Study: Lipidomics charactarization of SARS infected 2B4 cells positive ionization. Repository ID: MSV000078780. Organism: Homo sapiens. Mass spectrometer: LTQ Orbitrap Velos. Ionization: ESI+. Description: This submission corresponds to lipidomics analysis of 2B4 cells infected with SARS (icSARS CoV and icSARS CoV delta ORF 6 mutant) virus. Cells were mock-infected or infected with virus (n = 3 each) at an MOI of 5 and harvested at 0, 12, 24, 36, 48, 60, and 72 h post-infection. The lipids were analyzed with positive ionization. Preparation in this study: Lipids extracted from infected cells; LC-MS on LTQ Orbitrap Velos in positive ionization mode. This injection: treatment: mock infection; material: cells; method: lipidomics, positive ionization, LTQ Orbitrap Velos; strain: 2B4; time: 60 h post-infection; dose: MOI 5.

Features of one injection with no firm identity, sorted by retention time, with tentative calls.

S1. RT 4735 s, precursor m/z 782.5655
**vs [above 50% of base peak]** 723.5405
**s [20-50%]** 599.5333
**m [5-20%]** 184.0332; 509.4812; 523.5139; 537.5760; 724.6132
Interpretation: Ion formula probably C44H81NO8P+. This scan alone may not settle the call. Some main peaks are unassigned, so the spectrum may be mixed.

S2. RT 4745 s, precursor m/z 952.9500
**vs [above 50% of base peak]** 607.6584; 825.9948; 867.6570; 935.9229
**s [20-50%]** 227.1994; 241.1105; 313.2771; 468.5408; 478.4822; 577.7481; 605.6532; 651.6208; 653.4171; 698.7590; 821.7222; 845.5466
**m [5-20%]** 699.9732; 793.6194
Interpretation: Ion formula probably C61H124NO5+. What was isolated is the M+2 isotope of that ion.

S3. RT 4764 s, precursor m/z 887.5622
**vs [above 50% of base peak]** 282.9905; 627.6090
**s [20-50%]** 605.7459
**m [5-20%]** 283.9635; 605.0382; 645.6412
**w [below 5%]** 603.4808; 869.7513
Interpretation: Ion formula probably C45H85NaO13P+. This scan alone may not settle the call.

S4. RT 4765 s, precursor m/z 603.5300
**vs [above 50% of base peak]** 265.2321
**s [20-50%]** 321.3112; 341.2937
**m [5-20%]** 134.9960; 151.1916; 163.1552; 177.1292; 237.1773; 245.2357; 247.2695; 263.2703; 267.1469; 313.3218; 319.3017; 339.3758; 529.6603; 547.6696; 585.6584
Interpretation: Composition C39H71O4+; not identified further. This scan alone may not settle the call. Some main peaks are unassigned, so the spectrum may be mixed.

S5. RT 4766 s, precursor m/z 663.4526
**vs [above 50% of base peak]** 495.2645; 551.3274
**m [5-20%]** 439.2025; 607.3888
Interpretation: Likely Tris(2,4-di-tert-butylphenyl)phosphate, CC(C)(C)c1ccc(OP(=O)(Oc2ccc(C(C)(C)C)cc2C(C)(C)C)Oc2ccc(C(C)(C)C)cc2C(C)(C)C)c(C(C)(C)C)c1 or a close isomer (C42H63O4P, [M+H]+). Estimated probability 0.75.
Candidates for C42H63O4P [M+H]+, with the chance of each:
- Tris(2,4-di-tert-butylphenyl)phosphate, CC(C)(C)c1ccc(OP(=O)(Oc2ccc(C(C)(C)C)cc2C(C)(C)C)Oc2ccc(C(C)(C)C)cc2C(C)(C)C)c(C(C)(C)C)c1 (0.43)
- tris(3,5-ditert-butylphenyl) phosphate, CC(C)(C)c1cc(OP(=O)(Oc2cc(C(C)(C)C)cc(C(C)(C)C)c2)Oc2cc(C(C)(C)C)cc(C(C)(C)C)c2)cc(C(C)(C)C)c1 (0.04)
- none of these (0.53)
Annotated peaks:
- 607.3888 = C38H56O4P+
- 551.3274 = C34H48O4P+
- 495.2645 = C30H40O4P+
- 439.2025 = C26H32O4P+

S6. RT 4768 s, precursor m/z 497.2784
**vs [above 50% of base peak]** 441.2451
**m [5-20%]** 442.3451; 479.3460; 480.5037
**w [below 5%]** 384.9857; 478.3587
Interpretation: Composition C28H43NaO4P+; not identified further. This ion alone may not settle the call. Some main peaks are unassigned, so the spectrum may be mixed.

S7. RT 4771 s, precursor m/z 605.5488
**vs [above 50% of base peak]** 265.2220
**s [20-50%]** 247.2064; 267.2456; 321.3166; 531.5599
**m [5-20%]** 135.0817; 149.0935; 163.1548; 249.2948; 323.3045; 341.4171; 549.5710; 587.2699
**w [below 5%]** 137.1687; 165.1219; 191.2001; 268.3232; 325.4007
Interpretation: Ion formula probably C39H73O4+.

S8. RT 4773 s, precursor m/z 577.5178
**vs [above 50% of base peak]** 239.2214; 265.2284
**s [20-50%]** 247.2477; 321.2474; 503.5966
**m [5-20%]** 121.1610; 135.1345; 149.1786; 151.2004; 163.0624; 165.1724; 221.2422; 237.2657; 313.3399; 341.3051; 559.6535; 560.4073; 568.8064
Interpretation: Composition C37H69O4+; not identified further. This scan alone may not settle the call. Some main peaks are unassigned, so the spectrum may be mixed.

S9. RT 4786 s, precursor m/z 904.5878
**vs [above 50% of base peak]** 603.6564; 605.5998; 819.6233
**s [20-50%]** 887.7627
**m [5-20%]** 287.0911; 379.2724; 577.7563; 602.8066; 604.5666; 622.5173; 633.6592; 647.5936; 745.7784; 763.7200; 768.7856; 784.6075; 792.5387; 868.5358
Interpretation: Ion formula probably C47H87NO13P+.

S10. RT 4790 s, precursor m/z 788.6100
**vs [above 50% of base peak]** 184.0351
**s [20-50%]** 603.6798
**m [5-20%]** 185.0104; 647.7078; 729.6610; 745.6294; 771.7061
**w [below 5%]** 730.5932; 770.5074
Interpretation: Ion formula probably C44H87NO8P+. This scan alone may not settle the call.

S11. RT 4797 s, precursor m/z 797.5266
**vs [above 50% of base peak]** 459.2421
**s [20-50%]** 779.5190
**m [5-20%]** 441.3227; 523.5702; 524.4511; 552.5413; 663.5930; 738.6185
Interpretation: Ion formula probably C42H79NaO10P+. This scan alone may not settle the call. Some main peaks are unassigned, so the spectrum may be mixed.

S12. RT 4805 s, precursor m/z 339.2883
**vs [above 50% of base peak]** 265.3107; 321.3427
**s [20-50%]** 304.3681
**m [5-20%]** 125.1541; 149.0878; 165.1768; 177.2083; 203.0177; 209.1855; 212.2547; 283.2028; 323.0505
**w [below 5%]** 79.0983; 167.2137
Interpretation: Composition C21H39O3+; not identified further. This scan alone may not settle the call. Some main peaks are unassigned, so the spectrum may be mixed.

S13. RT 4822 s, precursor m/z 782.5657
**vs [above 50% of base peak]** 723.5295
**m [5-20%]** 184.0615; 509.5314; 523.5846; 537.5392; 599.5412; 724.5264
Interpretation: Lipid PC 34:1 (C42H82NO8P, [M+Na]+); chains and positions are not fixed. This scan alone may not settle the call. Estimated probability 0.90.
Annotated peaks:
- 599.5412 = C40H71O3+

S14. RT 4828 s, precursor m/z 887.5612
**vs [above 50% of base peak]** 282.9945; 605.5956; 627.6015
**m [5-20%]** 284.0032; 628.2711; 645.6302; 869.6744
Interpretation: Tentatively the lipid PI 38:4 (C47H83O13P, [M+H]+). This scan alone may not settle the call. Estimated probability 0.69.

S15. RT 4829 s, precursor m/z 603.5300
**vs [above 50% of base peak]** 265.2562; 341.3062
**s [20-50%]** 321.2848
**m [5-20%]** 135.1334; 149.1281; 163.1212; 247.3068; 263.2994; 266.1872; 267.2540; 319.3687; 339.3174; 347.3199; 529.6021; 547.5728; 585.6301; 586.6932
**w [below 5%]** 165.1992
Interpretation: Composition C39H71O4+; not identified further. This scan alone may not settle the call. Some main peaks are unassigned, so the spectrum may be mixed.

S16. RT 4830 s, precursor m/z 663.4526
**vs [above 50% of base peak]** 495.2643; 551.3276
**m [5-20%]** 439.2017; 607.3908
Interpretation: Likely Tris(2,4-di-tert-butylphenyl)phosphate, CC(C)(C)c1ccc(OP(=O)(Oc2ccc(C(C)(C)C)cc2C(C)(C)C)Oc2ccc(C(C)(C)C)cc2C(C)(C)C)c(C(C)(C)C)c1 or a close isomer (C42H63O4P, [M+H]+). Estimated probability 0.75.
Candidates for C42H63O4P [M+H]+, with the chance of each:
- Tris(2,4-di-tert-butylphenyl)phosphate, CC(C)(C)c1ccc(OP(=O)(Oc2ccc(C(C)(C)C)cc2C(C)(C)C)Oc2ccc(C(C)(C)C)cc2C(C)(C)C)c(C(C)(C)C)c1 (0.43)
- tris(3,5-ditert-butylphenyl) phosphate, CC(C)(C)c1cc(OP(=O)(Oc2cc(C(C)(C)C)cc(C(C)(C)C)c2)Oc2cc(C(C)(C)C)cc(C(C)(C)C)c2)cc(C(C)(C)C)c1 (0.04)
- none of these (0.53)
Annotated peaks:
- 607.3908 = C38H56O4P+
- 551.3276 = C34H48O4P+
- 495.2643 = C30H40O4P+
- 439.2017 = C26H32O4P+

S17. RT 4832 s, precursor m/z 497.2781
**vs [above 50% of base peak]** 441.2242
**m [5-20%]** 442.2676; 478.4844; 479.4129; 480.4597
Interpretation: Composition C28H43NaO4P+; not identified further. This ion alone may not settle the call. Some main peaks are unassigned, so the spectrum may be mixed.

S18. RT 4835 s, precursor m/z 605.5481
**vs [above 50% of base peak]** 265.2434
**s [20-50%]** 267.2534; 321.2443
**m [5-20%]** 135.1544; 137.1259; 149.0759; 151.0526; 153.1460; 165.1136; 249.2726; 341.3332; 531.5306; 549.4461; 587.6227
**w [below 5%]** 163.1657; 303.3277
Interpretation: Composition C39H73O4+; not identified further. This scan alone may not settle the call.

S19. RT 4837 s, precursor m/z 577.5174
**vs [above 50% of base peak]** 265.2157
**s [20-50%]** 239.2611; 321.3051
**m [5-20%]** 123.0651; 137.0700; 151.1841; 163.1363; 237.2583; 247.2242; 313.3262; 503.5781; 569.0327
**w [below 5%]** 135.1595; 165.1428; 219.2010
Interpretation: Ion formula probably C37H69O4+.

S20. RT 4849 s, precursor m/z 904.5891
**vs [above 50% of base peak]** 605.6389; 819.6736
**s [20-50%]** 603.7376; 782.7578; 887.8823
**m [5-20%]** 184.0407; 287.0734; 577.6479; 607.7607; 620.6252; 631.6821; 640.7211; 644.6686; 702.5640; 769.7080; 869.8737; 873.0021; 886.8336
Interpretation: Ion formula probably C47H87NO13P+. Some main peaks are unassigned, so the spectrum may be mixed.

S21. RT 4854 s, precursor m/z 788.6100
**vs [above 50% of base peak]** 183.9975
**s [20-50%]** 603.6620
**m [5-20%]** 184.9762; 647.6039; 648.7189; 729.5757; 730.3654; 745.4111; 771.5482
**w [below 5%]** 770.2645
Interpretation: Ion formula probably C44H87NO8P+. This scan alone may not settle the call.

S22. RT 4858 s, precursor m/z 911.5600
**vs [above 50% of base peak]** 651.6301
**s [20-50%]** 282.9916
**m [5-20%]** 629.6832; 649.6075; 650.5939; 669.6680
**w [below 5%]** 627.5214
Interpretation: Likely the lipid PI 38:3 (C47H85O13P, [M+Na]+). This scan alone may not settle the call. Estimated probability 0.81.
Annotated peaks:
- 651.6301 = C42H83O4+

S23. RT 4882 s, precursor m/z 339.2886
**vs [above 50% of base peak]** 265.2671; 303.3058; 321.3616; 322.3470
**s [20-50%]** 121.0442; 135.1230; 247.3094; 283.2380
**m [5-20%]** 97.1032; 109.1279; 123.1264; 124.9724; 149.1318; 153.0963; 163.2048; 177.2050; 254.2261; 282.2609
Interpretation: Composition C21H39O3+; not identified further. This scan alone may not settle the call. Some main peaks are unassigned, so the spectrum may be mixed.

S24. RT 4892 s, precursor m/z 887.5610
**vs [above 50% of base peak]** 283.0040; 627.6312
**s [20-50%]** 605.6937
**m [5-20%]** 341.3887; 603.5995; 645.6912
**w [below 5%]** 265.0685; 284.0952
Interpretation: Ion formula probably C45H85NaO13P+. This scan alone may not settle the call.

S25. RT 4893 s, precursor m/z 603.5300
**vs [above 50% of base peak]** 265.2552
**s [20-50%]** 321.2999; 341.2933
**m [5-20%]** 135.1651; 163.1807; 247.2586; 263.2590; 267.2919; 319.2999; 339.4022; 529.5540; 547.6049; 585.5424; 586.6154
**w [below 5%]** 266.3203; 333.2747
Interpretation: Composition C39H71O4+; not identified further. This scan alone may not settle the call.
